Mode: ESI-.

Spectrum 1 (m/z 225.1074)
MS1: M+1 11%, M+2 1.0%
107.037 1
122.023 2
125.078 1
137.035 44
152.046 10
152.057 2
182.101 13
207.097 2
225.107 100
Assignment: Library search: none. No formula scored well. Mass differences fit HNCO to 182.101. tR 4.0 min.

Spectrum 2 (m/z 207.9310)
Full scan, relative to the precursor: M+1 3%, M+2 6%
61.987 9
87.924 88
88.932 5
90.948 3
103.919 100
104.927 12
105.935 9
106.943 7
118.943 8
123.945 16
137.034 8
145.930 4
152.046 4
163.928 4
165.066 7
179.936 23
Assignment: Reads as inorganic or metal-containing ion. (p = 0.80). tR 4.0 min.

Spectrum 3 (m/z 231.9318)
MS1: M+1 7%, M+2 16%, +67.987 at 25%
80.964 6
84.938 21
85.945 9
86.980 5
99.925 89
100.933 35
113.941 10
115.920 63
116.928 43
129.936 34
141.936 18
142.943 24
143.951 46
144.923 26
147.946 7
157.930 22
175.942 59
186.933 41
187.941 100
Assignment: Reads as inorganic or metal-containing ion. (p = 0.80). tR 4.0 min.

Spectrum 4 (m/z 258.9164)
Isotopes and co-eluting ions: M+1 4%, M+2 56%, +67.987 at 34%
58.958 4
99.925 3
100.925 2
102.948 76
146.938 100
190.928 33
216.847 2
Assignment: Reads as inorganic or metal-containing ion. (p = 0.80). tR 4.1 min.

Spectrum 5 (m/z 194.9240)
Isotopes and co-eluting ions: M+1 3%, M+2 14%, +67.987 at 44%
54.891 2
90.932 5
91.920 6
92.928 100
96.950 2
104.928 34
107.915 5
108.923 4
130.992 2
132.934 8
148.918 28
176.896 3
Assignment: Reads as inorganic or metal-containing ion. (p = 0.80). tR 4.1 min.

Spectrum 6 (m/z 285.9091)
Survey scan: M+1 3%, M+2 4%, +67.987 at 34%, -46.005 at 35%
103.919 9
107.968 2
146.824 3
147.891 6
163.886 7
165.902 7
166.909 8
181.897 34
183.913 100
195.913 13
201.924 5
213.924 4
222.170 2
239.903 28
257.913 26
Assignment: Reads as inorganic or metal-containing ion. (p = 0.80). tR 4.1 min.

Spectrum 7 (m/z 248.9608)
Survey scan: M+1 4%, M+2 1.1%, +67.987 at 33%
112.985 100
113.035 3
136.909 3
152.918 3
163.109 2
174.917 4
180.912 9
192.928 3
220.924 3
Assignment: Reads as inorganic or metal-containing ion. (p = 0.80). tR 4.1 min.

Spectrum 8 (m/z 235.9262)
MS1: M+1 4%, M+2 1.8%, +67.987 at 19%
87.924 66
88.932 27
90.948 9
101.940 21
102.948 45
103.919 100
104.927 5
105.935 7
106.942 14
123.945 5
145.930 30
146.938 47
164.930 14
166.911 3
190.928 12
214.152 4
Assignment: Reads as inorganic or metal-containing ion. (p = 0.80). tR 4.2 min.

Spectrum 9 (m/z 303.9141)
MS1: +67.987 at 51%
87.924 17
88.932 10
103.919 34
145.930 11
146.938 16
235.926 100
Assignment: Reads as inorganic or metal-containing ion. (p = 0.80). tR 4.4 min.

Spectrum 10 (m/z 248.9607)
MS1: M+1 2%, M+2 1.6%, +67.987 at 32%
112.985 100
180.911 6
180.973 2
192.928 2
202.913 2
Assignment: Reads as salt cluster ion (C4H4O8Na3-). (p = 0.97). tR 4.5 min.

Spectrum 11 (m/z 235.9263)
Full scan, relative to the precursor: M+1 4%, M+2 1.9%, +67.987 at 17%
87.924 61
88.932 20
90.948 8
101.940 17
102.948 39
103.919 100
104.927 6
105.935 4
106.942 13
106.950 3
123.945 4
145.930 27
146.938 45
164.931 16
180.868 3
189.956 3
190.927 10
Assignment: Reads as inorganic or metal-containing ion. (p = 0.80). tR 4.6 min.

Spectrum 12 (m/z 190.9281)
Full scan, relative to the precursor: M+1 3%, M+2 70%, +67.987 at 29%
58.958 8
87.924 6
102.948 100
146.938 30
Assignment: Reads as inorganic or metal-containing ion. (p = 0.80). tR 4.6 min.

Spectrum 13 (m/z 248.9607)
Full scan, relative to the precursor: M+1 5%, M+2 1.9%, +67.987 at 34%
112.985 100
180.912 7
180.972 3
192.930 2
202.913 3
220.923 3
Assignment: Reads as salt cluster ion (C4H4O8Na3-). This scan alone may not settle the call. (p = 0.95). tR 4.8 min.

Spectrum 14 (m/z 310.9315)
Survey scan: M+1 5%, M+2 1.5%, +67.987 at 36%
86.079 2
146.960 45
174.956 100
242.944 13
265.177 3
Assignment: Reads as inorganic or metal-containing ion. (p = 0.80). tR 4.9 min.

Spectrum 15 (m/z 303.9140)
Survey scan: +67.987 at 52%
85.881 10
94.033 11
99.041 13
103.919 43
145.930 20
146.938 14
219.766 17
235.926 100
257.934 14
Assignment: Reads as inorganic or metal-containing ion. (p = 0.80). tR 4.9 min.

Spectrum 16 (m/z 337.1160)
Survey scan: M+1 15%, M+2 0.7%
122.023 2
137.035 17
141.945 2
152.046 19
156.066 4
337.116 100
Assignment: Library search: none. No formula scored well. tR 4.9 min.

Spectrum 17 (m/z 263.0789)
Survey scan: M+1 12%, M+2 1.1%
82.029 2
107.036 3 C4H3N4-
122.024 2
125.035 14 C5H5N2O2-
137.035 61 C6H5N2O2-
152.045 2
177.066 2
220.072 2
245.068 1
263.079 100 precursor
Assignment: Ion formula probably C11H11N4O4-. (p = 0.85). tR 5.2 min.

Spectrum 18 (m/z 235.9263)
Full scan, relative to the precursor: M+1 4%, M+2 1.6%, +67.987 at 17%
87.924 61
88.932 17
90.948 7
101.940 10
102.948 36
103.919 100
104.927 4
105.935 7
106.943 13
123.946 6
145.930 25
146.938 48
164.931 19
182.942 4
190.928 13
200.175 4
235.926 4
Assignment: Reads as inorganic or metal-containing ion. (p = 0.80). tR 5.3 min.

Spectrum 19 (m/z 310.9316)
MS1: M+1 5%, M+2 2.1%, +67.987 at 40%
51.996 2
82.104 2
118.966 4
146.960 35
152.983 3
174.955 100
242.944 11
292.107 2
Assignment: Reads as inorganic or metal-containing ion. (p = 0.80). tR 5.3 min.

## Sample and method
Species: Homo sapiens
Instrument: Thermo Q Exactive HF hybrid Orbitrap
Study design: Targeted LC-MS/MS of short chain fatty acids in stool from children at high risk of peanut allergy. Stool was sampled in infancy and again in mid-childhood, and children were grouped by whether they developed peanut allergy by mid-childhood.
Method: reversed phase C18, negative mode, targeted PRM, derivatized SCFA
Clinical group: no peanut allergy
Time: mid-childhood
Material: stool
Run details: chromatography: Reversed phase; Acquity BEH C18 (150 x 2mm, 1.7um)
Data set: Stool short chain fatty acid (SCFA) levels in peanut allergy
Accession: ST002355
